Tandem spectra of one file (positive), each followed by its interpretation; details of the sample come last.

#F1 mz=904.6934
173.154   100 "C10H21O2+", 115.112   56 "C7H15O+", 117.091   36 "C6H13O2+", 605.541   27, 95.086   13 "C7H11+", 604.544   12, 361.026   11, 83.086   11 "C6H11+", 231.196   9 "C13H27O3+", 603.536   8
Call: Best ion formula, uncertain: C46H98NO15+. Confidence 0.54. Observed at 11.7 min.
Chance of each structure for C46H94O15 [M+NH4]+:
- CCCCOCC(C)OCC(C)OCC(C)OCC(C)OCC(C)OCC(C)OCC(C)OCC(C)OCC(C)OCC(C)OCC(C)OCC(C)OCC(C)OCC(C)O 0.17
- CCCCOC(C)COC(C)COC(C)COC(C)COC(C)COC(C)COC(C)COC(C)COC(C)COC(C)COC(C)COC(C)COC(C)COC(C)CO 0.13
- something else 0.70

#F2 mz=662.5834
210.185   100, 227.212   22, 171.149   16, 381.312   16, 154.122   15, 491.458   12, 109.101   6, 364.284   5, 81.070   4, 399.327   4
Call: By mass alone: 171.149 C9H19N2O+, 154.122 C9H16NO+, 109.101 C8H13+. Formula candidates: C40H76N3O4+ (score 0.21, explains 82%). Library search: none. Observed at 11.6 min.

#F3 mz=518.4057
227.128   100 "C12H19O4+", 483.368   94 "C28H51O6+ (loss of H2O + NH3)", 313.274   65 "C19H37O3+", 245.139   60 "C12H21O5+", 189.112   39 "C9H17O4+", 125.096   38 "C8H13O+", 97.101   25 "C7H13+", 87.044   17 "C4H7O2+", 95.086   16 "C7H11+", 83.086   15 "C6H11+"
Call: Best ion formula, uncertain: C28H56NO7+. Observed at 11.4 min.

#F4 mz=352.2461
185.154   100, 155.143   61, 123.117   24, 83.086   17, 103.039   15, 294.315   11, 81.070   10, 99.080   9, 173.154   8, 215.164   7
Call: By mass alone: 173.154 C10H21O2+, 155.143 C10H19O+, 123.117 C9H15+, 103.039 C4H7O3+, 99.080 C6H11O+, 83.086 C6H11+, 81.070 C6H9+. Formula candidates: C18H35NNaO4+ (score 0.08, explains 95%). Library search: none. Observed at 10.8 min.

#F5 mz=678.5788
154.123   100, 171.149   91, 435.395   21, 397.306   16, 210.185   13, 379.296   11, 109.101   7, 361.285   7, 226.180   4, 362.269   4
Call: By mass alone: 171.149 C9H19N2O+, 154.123 C9H16NO+, 109.101 C8H13+. Formula candidates: C40H76N3O5+ (score 0.29, explains 100%). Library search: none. Observed at 11.3 min.

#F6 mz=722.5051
259.169   100 "C17H23O2+", 89.060   70 "C4H9O2+", 133.086   51 "C6H13O3+", 291.232   20 "C19H31O2+", 87.044   17 "C4H7O2+", 247.206   13 "C17H27O+", 85.101   13 "C6H13+", 177.112   12 "C8H17O4+", 203.106   11 "C13H15O2+", 147.080   9 "C10H11O+"
Call: [M+NH4]+ of C37H68O12; a weak lead is CCCCCCCCCc1ccc(OCCOCCOCCOCCOCCOCCOCCOCCOCCOCCOCCO)cc1 or something close to it. Likely class: Phenol ethers. Confidence 0.52. Observed at 10.6 min.
Chance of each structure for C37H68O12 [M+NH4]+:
- CCCCCCCCCc1ccc(OCCOCCOCCOCCOCCOCCOCCOCCOCCOCCOCCO)cc1 0.34
- CCCCCCC(C)(C)c1ccc(OCCOCCOCCOCCOCCOCCOCCOCCOCCOCCOCCO)cc1 0.09
- CCC(C)CCC(CC)c1ccc(OCCOCCOCCOCCOCCOCCOCCOCCOCCOCCOCCO)cc1 0.04
- something else 0.53

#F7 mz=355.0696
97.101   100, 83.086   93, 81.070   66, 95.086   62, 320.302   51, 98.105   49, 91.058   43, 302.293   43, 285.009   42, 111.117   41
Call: Reads as siloxane background ion. A better scan would help confirm this. Confidence 0.93. Observed at 11.2 min.

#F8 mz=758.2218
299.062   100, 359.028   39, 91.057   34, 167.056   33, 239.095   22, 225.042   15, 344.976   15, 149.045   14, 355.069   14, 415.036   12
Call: Reads as siloxane background ion. Confidence 0.95. Observed at 11.7 min.

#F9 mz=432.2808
89.060   100 "C4H9O2+", 133.086   74 "C6H13O3+", 415.254   22 "C18H39O10+ (loss of NH3)", 177.112   20 "C8H17O4+", 87.044   4, 283.171   4, 107.070   4, 221.136   4, 93.070   3, 371.227   3
Call: [M+NH4]+ of C18H38O10, probably Nonaethylene glycol, OCCOCCOCCOCCOCCOCCOCCOCCOCCO. Likely class: Organooxygen compounds. Confidence 0.88. Observed at 11.2 min.
Chance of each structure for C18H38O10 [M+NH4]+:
- Nonaethylene glycol, OCCOCCOCCOCCOCCOCCOCCOCCOCCO 0.88
- something else 0.12

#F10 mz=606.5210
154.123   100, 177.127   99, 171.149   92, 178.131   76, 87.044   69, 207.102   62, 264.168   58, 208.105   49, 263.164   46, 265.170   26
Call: By mass alone: 171.149 C9H19N2O+, 154.123 C9H16NO+, 87.044 C4H7O2+. Formula candidates: C36H68N3O4+ (score 0.11, explains 76%). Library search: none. Observed at 11.1 min.

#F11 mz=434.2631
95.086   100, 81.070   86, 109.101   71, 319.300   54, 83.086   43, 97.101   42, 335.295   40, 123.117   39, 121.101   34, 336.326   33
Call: By mass alone: 123.117 C9H15+, 121.101 C9H13+, 109.101 C8H13+, 97.101 C7H13+, 95.086 C7H11+, 83.086 C6H11+, 81.070 C6H9+. No formula scored well. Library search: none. Observed at 11.2 min.

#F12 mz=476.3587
89.060   100, 117.055   84 "C5H9O3+", 381.300   62 "C23H41O4+ (loss of C2H9NO3)", 133.086   62, 339.290   34 "C21H39O3+ (loss of C4H11NO4)", 177.112   20, 459.280   16, 95.086   11 "C7H11+", 87.044   11 "C4H7O2+", 265.253   10 "C18H33O+"
Call: Best ion formula, uncertain: C25H50NO7+. The call may need more than this one scan. Confidence 0.59. Observed at 11.1 min.

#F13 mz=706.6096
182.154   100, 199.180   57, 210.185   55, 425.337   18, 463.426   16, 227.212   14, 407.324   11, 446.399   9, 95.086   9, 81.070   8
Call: By mass alone: 95.086 C7H11+, 81.070 C6H9+. Formula candidates: C42H80N3O5+ (score 0.48, explains 79%). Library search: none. Observed at 11.6 min.

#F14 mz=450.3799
283.263   100, 123.117   79 "C9H15+", 107.086   43 "C8H11+", 168.139   26 "C10H18NO+", 151.112   16 "C10H15O+", 169.122   12 "C10H17O2+", 169.142   11, 93.070   10 "C7H9+", 81.070   9 "C6H9+", 133.101   8 "C10H13+"
Call: The ion is C24H52NO6+. Likely class: Fatty Acyls. Confidence 0.97. Observed at 11.5 min.

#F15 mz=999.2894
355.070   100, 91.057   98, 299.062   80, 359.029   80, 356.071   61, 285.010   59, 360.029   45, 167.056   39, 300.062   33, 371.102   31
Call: Reads as siloxane background ion. Confidence 0.95. Observed at 11.2 min.

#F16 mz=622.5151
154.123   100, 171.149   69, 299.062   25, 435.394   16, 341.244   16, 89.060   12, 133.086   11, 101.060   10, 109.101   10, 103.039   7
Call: By mass alone: 171.149 C9H19N2O+, 154.123 C9H16NO+, 133.086 C6H13O3+, 109.101 C8H13+, 103.039 C4H7O3+, 101.060 C5H9O2+, 89.060 C4H9O2+. No formula scored well. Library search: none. Observed at 10.9 min.

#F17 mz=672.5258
89.060   100 "C4H9O2+", 133.086   59 "C6H13O3+", 177.112   17 "C8H17O4+", 85.101   15 "C6H13+", 97.101   8 "C7H13+", 117.091   8 "C6H13O2+", 87.044   8 "C4H7O2+", 655.499   6 "C34H71O11+ (loss of NH3)", 285.279   5 "C18H37O2+", 83.086   4
Call: [M+NH4]+ of C34H70O11; a weak lead is CCCCCCCCCCCCCCOCCOCCOCCOCCOCCOCCOCCOCCOCCOCCO or something close to it. Likely class: Organooxygen compounds. Confidence 0.56. Observed at 11.3 min.
Chance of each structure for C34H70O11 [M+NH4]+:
- CCCCCCCCCCCCCCOCCOCCOCCOCCOCCOCCOCCOCCOCCOCCO 0.56
- something else 0.44

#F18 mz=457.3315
439.319   100, 353.248   90 "C24H33O2+ (loss of C5H12O2)", 109.101   71 "C8H13+", 85.065   65 "C5H9O+", 95.086   57 "C7H11+", 121.101   50 "C9H13+", 107.086   46 "C8H11+", 93.070   42 "C7H9+", 315.157   38, 135.117   38 "C10H15+"
Call: The ion is C29H45O4+. Confidence 0.99. Observed at 11.2 min.

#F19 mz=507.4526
226.180   100 "C13H24NO2+", 173.132   86 "C13H17+", 191.143   32 "C13H19O+", 209.154   29 "C13H21O2+", 95.085   27 "C7H11+", 81.070   22 "C6H9+", 107.086   17 "C8H11+", 131.086   16 "C10H11+", 183.101   15 "C10H15O3+", 208.169   13 "C13H22NO+"
Call: Best ion formula, uncertain: C31H59N2O3+. This ion alone may not settle the call. Confidence 0.80. Observed at 11.5 min.

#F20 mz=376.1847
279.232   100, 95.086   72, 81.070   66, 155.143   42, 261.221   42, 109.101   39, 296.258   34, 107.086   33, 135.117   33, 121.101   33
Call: By mass alone: 155.143 C10H19O+, 135.117 C10H15+, 121.101 C9H13+, 109.101 C8H13+, 107.086 C8H11+, 95.086 C7H11+, 81.070 C6H9+. Formula candidates: C18H35BrNO2+ (score 0.39, explains 82%). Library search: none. Observed at 10.8 min.

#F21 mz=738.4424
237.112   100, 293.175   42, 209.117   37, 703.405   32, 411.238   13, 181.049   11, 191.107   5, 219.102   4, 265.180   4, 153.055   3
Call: Losses from the precursor: H2O + NH3 to 703.405. Formula candidates: C39H64NO12+ (score 0.75, explains 97%). Assuming C39H64NO12+: peaks explained: 703.405 C39H59O11+, 411.238 C22H35O7+, 293.175 C17H25O4+, 265.180 C16H25O3+, 237.112 C13H17O4+, 219.102 C13H15O3+, 209.117 C12H17O3+, 191.107 C12H15O2+, 181.049 C9H9O4+. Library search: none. Observed at 10.7 min.

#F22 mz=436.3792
87.044   100 "C4H7O2+", 163.097   71, 172.133   43 "C9H18NO2+", 154.123   40 "C9H16NO+", 103.075   24 "C5H11O2+", 89.060   19, 77.060   13 "C3H9O2+", 133.086   10, 171.149   7, 155.126   6
Call: Likely formula C27H49NO3 ([M+H]+, ion C27H50NO3+). Likely class: Carboxylic acids and derivatives. Confidence 0.86. Observed at 11.5 min.

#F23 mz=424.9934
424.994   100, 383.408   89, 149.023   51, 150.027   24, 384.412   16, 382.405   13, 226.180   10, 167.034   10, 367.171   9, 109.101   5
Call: By mass alone: 109.101 C8H13+. No formula scored well. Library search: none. Observed at 11.0 min.

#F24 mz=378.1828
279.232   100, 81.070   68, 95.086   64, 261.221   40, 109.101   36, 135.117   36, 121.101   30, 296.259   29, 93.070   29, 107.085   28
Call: By mass alone: 135.117 C10H15+, 121.101 C9H13+, 109.101 C8H13+, 107.085 C8H11+, 95.086 C7H11+, 93.070 C7H9+, 81.070 C6H9+. No formula scored well. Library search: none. Observed at 10.8 min.

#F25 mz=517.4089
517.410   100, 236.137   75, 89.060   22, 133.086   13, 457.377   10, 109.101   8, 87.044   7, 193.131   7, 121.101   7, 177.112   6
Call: By mass alone: 133.086 C6H13O3+, 121.101 C9H13+, 109.101 C8H13+, 89.060 C4H9O2+, 87.044 C4H7O2+. No formula scored well. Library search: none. Observed at 10.8 min.

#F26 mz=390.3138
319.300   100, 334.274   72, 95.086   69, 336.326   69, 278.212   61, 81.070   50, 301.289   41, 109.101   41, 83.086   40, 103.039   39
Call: By mass alone: 109.101 C8H13+, 103.039 C4H7O3+, 95.086 C7H11+, 83.086 C6H11+, 81.070 C6H9+. No formula scored well. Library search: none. Observed at 11.1 min.

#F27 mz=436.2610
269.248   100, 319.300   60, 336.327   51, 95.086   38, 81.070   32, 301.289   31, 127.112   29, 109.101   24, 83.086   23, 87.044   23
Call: By mass alone: 127.112 C8H15O+, 109.101 C8H13+, 95.086 C7H11+, 87.044 C4H7O2+, 83.086 C6H11+, 81.070 C6H9+. No formula scored well. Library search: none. Observed at 11.2 min.

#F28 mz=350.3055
151.096   100, 89.060   69, 85.101   55 "C6H13+", 103.039   25, 235.206   23 "C16H27O+ (loss of C6H13NO)", 103.075   23 "C5H11O2+", 133.086   21, 333.276   20, 333.302   18 "C22H39NO+•", 185.154   14 "C11H21O2+ (loss of C11H19N)"
Call: Best ion formula, uncertain: C22H40NO2+. Confidence 0.78. Observed at 10.8 min.

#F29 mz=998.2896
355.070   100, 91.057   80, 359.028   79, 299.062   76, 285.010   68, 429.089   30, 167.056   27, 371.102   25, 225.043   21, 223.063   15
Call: Reads as siloxane background ion. Confidence 0.95. Observed at 11.1 min.

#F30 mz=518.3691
159.065   100 "C7H11O4+", 381.300   52 "C23H41O4+ (loss of C4H11NO4)", 313.274   31 "C19H37O3+", 87.044   30 "C4H7O2+", 483.366   26, 227.128   23 "C12H19O4+", 355.284   22 "C21H39O4+ (loss of C6H13NO4)", 245.139   18 "C12H21O5+", 97.101   17 "C7H13+", 95.085   16 "C7H11+"
Call: [M+NH4]+ of C27H48O8; a weak lead is 2,3-diacetyloxypropyl 12-acetyloxyoctadecanoate, CCCCCCC(CCCCCCCCCCC(=O)OCC(COC(C)=O)OC(C)=O)OC(C)=O or something close to it. Confidence 0.52. Observed at 11.4 min.
Chance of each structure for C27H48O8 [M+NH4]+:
- 2,3-diacetyloxypropyl 12-acetyloxyoctadecanoate, CCCCCCC(CCCCCCCCCCC(=O)OCC(COC(C)=O)OC(C)=O)OC(C)=O 0.23
- 2,3-diacetyloxypropyl 9-acetyloxyoctadecanoate, CCCCCCCCCC(CCCCCCCC(=O)OCC(COC(C)=O)OC(C)=O)OC(C)=O 0.08
- 2,3-diacetyloxypropyl 10-acetyloxyoctadecanoate, CCCCCCCCC(CCCCCCCCC(=O)OCC(COC(C)=O)OC(C)=O)OC(C)=O 0.08
- 1,3-diacetyloxypropan-2-yl 10-acetyloxyoctadecanoate, CCCCCCCCC(CCCCCCCCC(=O)OC(COC(C)=O)COC(C)=O)OC(C)=O 0.06
- 1,3-diacetyloxypropan-2-yl 9-acetyloxyoctadecanoate, CCCCCCCCCC(CCCCCCCC(=O)OC(COC(C)=O)COC(C)=O)OC(C)=O 0.05
- something else 0.50

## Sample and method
MS platform: Q Exactive
This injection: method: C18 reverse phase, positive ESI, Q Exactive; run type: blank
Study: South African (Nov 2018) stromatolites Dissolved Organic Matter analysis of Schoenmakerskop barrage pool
